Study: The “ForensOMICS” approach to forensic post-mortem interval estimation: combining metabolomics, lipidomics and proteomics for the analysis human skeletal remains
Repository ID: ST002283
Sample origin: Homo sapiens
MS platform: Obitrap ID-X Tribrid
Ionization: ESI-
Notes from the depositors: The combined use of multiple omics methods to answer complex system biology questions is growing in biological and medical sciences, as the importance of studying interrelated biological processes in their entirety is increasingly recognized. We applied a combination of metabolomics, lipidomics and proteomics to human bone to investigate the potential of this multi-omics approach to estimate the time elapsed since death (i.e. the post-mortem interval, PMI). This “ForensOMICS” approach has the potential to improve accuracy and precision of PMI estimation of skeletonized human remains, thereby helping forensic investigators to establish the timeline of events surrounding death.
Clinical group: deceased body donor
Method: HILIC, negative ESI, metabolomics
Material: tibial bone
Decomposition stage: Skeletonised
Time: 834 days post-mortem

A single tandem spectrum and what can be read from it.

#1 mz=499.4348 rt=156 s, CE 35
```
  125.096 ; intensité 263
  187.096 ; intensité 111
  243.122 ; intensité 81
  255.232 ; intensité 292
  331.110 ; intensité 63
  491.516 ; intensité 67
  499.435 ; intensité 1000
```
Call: Tentative formulas, best first: C30H59O5- (score 0.88, explains 77%). If C30H59O5-: fragment formulas: 255.232 C16H31O2-, 187.096 C9H15O4-, 125.096 C8H13O-. The spectrum may be mixed.
